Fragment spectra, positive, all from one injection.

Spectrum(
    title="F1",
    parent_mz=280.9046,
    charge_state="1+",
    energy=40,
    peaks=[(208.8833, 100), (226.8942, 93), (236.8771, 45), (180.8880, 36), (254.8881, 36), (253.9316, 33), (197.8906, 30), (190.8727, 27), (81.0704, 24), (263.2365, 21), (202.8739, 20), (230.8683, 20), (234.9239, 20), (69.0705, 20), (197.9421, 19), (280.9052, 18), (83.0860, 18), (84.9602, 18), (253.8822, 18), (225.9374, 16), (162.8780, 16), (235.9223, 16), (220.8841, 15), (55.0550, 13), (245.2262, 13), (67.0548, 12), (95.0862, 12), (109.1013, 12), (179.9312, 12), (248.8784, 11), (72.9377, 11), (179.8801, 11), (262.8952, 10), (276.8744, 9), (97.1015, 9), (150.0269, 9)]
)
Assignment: Likely inorganic or metal-containing ion. The spectrum may be mixed. RT = 1.2 min

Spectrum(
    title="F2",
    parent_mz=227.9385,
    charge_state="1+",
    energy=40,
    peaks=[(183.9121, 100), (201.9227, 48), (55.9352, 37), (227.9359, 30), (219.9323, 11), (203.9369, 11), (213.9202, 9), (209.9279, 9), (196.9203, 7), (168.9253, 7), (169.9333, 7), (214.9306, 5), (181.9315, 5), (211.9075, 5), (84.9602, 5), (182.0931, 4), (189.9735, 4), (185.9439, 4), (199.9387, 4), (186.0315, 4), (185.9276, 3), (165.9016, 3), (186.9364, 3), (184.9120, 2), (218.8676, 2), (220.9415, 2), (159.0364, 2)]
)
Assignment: Likely inorganic or metal-containing ion. RT = 1.2 min

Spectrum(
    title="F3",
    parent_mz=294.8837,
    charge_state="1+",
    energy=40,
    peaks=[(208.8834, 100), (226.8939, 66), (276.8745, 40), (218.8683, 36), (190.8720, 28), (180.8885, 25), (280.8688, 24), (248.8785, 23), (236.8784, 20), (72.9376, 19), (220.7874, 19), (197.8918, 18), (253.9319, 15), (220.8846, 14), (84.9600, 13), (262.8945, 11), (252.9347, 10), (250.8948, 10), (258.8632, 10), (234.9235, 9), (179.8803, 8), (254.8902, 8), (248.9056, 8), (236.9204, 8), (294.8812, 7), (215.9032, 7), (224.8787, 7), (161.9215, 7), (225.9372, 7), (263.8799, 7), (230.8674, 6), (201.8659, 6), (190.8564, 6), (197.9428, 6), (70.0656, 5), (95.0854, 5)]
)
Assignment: Likely inorganic or metal-containing ion. RT = 1.2 min

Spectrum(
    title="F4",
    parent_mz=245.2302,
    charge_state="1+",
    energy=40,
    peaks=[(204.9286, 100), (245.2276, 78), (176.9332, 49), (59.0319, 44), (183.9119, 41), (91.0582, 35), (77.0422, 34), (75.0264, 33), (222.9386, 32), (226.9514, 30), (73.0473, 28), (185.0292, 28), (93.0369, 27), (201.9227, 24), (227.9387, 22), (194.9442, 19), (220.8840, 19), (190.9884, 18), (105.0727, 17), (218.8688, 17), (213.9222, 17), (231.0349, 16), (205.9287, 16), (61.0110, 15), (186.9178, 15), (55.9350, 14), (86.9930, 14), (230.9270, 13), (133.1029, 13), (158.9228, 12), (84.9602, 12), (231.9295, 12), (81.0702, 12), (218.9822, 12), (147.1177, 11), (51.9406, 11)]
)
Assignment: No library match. No confident formula. The spectrum may be mixed. RT = 1.2 min

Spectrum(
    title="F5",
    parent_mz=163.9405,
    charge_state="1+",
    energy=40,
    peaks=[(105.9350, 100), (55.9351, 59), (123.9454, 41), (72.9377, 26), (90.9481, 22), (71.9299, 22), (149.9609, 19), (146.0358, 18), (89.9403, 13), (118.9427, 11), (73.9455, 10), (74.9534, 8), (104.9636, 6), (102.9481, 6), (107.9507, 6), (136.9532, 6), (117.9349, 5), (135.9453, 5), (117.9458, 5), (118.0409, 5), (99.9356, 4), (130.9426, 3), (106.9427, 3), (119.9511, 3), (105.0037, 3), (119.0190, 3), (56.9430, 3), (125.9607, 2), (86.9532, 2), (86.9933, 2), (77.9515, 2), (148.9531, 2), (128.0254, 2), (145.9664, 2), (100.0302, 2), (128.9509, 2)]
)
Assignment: Likely inorganic or metal-containing ion. The spectrum may be mixed. RT = 1.2 min

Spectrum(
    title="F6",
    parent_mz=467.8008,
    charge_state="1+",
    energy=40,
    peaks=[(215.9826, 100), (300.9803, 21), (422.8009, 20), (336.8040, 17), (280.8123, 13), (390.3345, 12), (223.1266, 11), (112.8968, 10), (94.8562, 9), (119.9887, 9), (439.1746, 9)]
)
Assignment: Likely inorganic or metal-containing ion. RT = 1.2 min

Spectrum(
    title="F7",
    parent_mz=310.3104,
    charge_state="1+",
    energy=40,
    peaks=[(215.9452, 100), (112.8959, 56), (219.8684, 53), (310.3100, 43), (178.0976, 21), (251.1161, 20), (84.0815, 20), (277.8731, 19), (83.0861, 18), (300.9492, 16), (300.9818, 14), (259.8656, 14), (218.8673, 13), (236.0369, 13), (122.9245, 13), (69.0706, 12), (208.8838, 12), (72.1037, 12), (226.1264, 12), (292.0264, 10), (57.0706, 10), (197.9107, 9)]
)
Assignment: Tentative composition C20H40NO+. This spectrum alone may not be enough to confirm it. Much of the strong signal is not assigned to this ion. The spectrum may be mixed. RT = 1.2 min

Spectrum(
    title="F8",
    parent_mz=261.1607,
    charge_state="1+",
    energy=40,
    peaks=[(261.1599, 100, "precursor"), (98.0968, 42, "C6H12N+"), (218.9837, 23), (84.0813, 14, "C5H10N+"), (216.0076, 11), (114.0916, 7, "C6H12NO+"), (242.9481, 6), (190.9886, 6), (220.9816, 6), (219.9856, 5), (221.9311, 5), (129.1023, 4, "C6H13N2O+"), (172.9782, 3), (84.9600, 3), (200.9735, 3), (70.0657, 2, "C4H8N+"), (192.9124, 2), (232.9648, 2), (243.1478, 2), (72.9378, 2), (220.9070, 2), (96.0807, 2, "C6H10N+"), (208.8849, 2), (230.9265, 2), (98.9851, 2), (204.9299, 2), (124.9227, 1), (248.9012, 1), (176.9349, 1), (162.9950, 1), (174.9753, 1), (202.9339, 1), (68.9826, 1)]
)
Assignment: Tentative composition C15H21N2O2+. A better scan would help confirm this. RT = 1.2 min

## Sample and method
Sample origin: Triticum aestivum
Mass spectrometer: Thermo Q Exactive HF-X Orbitrap
Material: grain
Strain: Zhengmai 7698
Extract: 80% methanol
Method: positive polarity, C18
Sample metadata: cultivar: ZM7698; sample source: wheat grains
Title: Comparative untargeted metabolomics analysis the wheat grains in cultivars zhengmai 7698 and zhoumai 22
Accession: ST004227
